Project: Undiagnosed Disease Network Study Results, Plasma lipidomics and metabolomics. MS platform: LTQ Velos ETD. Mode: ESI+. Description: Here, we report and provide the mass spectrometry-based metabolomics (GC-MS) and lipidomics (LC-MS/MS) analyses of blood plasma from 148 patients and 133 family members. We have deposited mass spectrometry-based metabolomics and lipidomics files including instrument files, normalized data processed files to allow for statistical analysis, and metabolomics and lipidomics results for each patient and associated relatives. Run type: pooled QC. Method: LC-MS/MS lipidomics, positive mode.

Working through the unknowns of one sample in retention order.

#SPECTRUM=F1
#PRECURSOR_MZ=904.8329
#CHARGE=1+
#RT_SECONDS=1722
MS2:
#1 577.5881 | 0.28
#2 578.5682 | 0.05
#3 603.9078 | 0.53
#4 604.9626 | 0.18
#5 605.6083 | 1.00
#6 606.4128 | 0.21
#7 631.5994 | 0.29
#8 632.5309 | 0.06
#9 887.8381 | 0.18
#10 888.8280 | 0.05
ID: Ion formula C57H110NO6+; adduct and structure open. A better scan would help confirm this.

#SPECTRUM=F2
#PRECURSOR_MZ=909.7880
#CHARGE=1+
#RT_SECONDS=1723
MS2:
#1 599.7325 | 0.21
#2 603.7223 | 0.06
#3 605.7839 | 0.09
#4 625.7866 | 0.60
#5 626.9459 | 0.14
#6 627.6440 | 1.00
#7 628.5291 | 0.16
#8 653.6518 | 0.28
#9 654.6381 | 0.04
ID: Ion formula C57H106NaO6+; adduct and structure open. A better scan would help confirm this.

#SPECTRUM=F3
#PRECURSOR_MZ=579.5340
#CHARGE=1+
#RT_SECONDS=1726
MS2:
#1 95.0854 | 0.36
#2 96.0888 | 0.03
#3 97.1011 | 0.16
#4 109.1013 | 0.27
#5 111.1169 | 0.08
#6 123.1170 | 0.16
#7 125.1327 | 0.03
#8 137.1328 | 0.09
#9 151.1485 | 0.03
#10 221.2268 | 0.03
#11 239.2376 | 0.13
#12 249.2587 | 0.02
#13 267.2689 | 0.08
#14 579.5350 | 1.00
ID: Best ion formula, uncertain: C37H71O4+.
Assigned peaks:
579.5350 C37H71O4+ precursor
267.2689 C18H35O+
249.2587 C18H33+
239.2376 C16H31O+
221.2268 C16H29+
151.1485 C11H19+
137.1328 C10H17+
125.1327 C9H17+
123.1170 C9H15+
111.1169 C8H15+
109.1013 C8H13+
97.1011 C7H13+
95.0854 C7H11+

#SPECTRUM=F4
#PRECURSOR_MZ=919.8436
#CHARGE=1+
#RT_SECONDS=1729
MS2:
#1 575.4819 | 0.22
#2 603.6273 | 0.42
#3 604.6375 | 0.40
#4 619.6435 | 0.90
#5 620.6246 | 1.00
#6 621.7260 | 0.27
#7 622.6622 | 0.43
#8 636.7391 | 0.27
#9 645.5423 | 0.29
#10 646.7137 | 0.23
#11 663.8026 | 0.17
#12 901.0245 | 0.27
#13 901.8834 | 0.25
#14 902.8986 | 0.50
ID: Best ion formula, uncertain: C57H111N2O6+. This ion alone may not settle the call.

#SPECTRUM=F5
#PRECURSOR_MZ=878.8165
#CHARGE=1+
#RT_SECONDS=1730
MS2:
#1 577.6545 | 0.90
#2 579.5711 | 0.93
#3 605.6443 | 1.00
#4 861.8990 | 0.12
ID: Best ion formula, uncertain: C55H108NO6+. (p = 0.81).
Assigned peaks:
579.5711 C38H75O3+

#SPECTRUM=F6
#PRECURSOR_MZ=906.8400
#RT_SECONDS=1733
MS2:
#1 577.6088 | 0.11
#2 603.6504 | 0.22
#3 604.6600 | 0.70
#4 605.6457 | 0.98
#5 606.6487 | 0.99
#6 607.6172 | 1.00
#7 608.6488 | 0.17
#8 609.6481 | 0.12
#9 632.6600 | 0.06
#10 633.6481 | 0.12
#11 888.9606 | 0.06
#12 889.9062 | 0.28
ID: Best ion formula, uncertain: C57H110NO6+. What was isolated is the M+2 isotope of that ion.

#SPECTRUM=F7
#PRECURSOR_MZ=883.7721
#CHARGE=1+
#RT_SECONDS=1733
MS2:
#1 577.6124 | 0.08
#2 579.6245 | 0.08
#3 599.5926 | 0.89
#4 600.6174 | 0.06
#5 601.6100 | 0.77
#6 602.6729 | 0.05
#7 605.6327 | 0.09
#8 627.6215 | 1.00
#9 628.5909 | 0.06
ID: Ion formula C55H104NaO6+; adduct and structure open. A better scan would help confirm this.

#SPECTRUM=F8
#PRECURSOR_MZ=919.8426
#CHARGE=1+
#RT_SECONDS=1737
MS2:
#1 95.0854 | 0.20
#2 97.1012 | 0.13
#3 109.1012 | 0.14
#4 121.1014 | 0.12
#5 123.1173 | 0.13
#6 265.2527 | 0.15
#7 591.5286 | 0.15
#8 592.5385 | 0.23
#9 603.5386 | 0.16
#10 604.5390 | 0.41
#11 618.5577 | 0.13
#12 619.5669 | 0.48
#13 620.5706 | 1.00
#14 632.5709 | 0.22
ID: Best ion formula, uncertain: C57H111N2O6+. This ion alone may not settle the call. (p = 0.65).
Assigned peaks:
619.5669 C40H75O4+
591.5286 C33H71N2O6+
265.2527 C18H33O+
123.1173 C9H15+
121.1014 C9H13+
109.1012 C8H13+
97.1012 C7H13+
95.0854 C7H11+

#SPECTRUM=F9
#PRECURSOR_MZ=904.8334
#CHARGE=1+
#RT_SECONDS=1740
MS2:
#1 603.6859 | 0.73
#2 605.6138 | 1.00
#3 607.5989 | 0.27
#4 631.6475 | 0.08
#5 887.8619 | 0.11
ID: Best ion formula, uncertain: C57H110NO6+.

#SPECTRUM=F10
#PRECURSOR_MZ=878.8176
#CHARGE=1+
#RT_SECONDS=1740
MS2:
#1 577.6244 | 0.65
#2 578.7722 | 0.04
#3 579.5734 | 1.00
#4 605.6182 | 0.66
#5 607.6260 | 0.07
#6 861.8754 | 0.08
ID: Best ion formula, uncertain: C55H108NO6+. A better scan would help confirm this.

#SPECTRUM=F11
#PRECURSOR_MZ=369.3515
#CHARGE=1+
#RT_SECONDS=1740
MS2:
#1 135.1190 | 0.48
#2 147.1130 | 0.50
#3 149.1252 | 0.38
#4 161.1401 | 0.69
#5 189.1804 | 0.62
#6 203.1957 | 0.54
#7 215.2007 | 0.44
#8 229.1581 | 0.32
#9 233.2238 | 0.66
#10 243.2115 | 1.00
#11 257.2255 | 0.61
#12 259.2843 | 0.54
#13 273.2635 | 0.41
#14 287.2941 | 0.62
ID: Best ion formula, uncertain: C27H45+. Some main peaks are unassigned, so the spectrum may be mixed.

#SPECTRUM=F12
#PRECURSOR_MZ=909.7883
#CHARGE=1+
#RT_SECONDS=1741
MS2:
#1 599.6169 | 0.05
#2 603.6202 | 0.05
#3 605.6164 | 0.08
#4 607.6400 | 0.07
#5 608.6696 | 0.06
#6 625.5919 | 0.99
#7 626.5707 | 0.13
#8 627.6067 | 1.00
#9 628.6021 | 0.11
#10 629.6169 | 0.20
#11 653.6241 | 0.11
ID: Likely formula C57H106O6 ([M+Na]+, ion C57H106NaO6+). Class: Glycerolipids. A better scan would help confirm this. (p = 0.92).
Assigned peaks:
607.6400 C41H83O2+

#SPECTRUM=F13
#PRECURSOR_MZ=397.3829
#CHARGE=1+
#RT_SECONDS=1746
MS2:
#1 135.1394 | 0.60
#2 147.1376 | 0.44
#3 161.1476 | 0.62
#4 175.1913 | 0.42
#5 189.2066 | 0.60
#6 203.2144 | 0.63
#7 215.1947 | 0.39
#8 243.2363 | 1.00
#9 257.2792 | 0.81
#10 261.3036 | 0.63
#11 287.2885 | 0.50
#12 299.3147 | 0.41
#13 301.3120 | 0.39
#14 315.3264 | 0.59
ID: Best ion formula, uncertain: C29H49+. A better scan would help confirm this. Some main peaks are unassigned, so the spectrum may be mixed.

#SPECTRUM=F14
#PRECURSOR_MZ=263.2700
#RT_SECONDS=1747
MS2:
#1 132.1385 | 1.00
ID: Best ion formula, uncertain: C14H35N2O2+. (p = 0.74).
Assigned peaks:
132.1385 C7H18NO+ loss of C7H17NO

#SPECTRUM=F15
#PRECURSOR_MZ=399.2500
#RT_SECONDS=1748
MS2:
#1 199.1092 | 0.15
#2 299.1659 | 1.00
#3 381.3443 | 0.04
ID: Ion formula C18H40O7P+; adduct and structure open. A better scan would help confirm this. Some main peaks are unassigned, so the spectrum may be mixed.

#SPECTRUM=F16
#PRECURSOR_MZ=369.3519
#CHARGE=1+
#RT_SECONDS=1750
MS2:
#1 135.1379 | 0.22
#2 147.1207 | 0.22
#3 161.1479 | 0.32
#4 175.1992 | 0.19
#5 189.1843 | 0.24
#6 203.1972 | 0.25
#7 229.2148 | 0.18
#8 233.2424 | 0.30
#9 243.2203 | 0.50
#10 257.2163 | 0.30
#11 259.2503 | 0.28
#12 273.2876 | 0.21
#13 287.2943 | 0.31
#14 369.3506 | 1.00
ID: Best ion formula, uncertain: C27H45+. A better scan would help confirm this. Some main peaks are unassigned, so the spectrum may be mixed.

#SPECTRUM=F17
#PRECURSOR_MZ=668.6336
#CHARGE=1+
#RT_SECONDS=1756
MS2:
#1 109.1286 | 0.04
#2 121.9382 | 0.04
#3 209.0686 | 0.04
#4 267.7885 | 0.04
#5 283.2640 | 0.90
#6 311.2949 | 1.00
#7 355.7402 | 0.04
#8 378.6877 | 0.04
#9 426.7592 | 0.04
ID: A weak lead: CE 18:1, C45H78O2, [M+NH4]+. (p = 0.56).
Assigned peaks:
311.2949 C20H39O2+
283.2640 C18H35O2+

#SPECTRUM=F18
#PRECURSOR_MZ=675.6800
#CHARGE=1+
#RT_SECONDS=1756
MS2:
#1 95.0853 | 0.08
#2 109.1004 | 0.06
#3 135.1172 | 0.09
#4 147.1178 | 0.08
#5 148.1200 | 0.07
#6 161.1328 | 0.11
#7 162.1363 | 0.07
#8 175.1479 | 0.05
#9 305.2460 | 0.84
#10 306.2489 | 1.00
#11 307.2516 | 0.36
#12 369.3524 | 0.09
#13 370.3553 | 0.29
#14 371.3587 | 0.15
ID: By mass alone: 161.1328 C12H17+, 147.1178 C11H15+, 135.1172 C10H15+, 95.0853 C7H11+.

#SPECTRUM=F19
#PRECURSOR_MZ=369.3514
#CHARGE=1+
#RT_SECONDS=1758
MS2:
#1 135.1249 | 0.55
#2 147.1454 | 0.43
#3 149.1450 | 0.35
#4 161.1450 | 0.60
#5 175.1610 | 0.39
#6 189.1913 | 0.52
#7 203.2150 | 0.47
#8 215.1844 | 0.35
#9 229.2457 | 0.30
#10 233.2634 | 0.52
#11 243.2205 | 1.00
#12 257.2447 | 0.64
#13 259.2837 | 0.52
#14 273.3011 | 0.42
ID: Best ion formula, uncertain: C27H45+. A better scan would help confirm this. Some main peaks are unassigned, so the spectrum may be mixed.

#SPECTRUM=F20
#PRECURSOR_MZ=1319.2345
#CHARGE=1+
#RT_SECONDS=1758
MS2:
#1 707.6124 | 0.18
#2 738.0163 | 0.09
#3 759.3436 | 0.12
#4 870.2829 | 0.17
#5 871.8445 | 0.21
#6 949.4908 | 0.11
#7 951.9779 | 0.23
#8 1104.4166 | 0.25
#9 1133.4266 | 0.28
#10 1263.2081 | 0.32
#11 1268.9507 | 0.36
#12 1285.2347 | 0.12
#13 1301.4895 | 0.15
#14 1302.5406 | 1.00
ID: Best ion formula, uncertain: C90H160NO4+. This ion alone may not settle the call. Some main peaks are unassigned, so the spectrum may be mixed.

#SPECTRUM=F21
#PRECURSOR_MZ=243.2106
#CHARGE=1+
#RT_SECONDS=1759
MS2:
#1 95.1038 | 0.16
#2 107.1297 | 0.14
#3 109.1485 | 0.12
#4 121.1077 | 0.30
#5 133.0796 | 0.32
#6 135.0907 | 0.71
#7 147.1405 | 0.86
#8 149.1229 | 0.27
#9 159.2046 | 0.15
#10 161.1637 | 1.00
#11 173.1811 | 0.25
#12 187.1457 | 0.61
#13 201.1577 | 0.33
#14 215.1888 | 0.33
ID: Ion formula C18H27+; adduct and structure open. A better scan would help confirm this. Some main peaks are unassigned, so the spectrum may be mixed.

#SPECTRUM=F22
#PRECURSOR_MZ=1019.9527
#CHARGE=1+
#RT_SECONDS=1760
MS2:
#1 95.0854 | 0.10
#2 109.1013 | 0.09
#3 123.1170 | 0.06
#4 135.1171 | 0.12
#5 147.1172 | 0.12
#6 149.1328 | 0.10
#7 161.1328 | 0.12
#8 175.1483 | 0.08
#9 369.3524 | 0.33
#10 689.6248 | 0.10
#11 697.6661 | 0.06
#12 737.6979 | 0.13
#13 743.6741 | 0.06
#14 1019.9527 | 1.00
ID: Best ion formula, uncertain: C72H123O2+. (p = 0.59).
Assigned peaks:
1019.9527 C72H123O2+ precursor
743.6741 C52H87O2+
737.6979 C54H89+
697.6661 C51H85+
689.6248 C48H81O2+
369.3524 C27H45+
175.1483 C13H19+
161.1328 C12H17+
149.1328 C11H17+
147.1172 C11H15+
135.1171 C10H15+
123.1170 C9H15+
109.1013 C8H13+
95.0854 C7H11+
Candidates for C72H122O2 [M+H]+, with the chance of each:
CC(C)CCCC(C)C1CCC2C3CC=C4CC(CCCCCCCCC=CCCCCCCCC(=O)OC5CCC6(C)C(=CCC7C6CCC6(C)C(C(C)CCCC(C)C)CCC76)C5)CCC4(C)C3CCC12C (0.40)
something else (0.60)

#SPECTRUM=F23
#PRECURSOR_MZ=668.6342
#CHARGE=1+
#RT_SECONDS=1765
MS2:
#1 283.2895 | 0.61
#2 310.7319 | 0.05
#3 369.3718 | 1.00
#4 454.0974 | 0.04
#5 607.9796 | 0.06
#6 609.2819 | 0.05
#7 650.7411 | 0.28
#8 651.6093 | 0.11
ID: Best ion formula, uncertain: C45H82NO2+. (p = 0.78).
Assigned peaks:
651.6093 C45H79O2+ loss of NH3
369.3718 C24H49O2+

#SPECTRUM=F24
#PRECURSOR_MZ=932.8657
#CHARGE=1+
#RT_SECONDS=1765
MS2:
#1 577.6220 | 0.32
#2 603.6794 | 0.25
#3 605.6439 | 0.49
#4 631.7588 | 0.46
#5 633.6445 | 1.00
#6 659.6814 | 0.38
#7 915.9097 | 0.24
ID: Best ion formula, uncertain: C59H114NO6+. A better scan would help confirm this.

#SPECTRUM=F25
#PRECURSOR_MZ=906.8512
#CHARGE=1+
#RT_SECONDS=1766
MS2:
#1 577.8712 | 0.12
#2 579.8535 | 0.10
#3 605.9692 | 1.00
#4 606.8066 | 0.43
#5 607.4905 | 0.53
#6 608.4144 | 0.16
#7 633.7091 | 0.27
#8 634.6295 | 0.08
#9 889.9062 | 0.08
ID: Best ion formula, uncertain: C57H112NO6+. A better scan would help confirm this. Some main peaks are unassigned, so the spectrum may be mixed.

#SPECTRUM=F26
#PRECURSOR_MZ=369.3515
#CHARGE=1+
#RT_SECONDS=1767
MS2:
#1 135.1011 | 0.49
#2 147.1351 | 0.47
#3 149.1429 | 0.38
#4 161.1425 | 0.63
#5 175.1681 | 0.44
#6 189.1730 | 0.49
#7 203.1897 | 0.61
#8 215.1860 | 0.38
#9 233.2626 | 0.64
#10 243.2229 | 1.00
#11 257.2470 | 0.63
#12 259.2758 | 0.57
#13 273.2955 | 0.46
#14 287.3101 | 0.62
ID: Best ion formula, uncertain: C27H45+. A better scan would help confirm this. Some main peaks are unassigned, so the spectrum may be mixed.

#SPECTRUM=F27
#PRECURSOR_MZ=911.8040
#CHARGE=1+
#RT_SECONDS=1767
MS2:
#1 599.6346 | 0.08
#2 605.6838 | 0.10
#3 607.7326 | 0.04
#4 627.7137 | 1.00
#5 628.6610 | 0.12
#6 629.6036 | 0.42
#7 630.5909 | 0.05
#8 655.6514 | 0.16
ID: Ion formula C57H108NaO6+; adduct and structure open. A better scan would help confirm this.

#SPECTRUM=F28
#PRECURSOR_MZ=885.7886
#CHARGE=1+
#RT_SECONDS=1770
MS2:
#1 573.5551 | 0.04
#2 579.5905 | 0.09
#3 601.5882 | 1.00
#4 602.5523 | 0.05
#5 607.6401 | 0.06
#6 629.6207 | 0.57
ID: Likely formula C55H106O6 ([M+Na]+, ion C55H106NaO6+). A better scan would help confirm this. (p = 0.92).
Assigned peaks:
629.6207 C41H82NaO2+
607.6401 C41H83O2+
601.5882 C39H78NaO2+

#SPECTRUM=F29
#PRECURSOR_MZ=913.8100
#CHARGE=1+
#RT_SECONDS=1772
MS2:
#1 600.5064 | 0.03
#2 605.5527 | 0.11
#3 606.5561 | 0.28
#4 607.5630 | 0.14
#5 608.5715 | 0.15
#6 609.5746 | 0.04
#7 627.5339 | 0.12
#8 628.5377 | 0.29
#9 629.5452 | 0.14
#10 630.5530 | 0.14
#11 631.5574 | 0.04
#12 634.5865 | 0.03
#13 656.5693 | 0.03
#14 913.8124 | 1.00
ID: Best ion formula, uncertain: C57H108NaO6+.
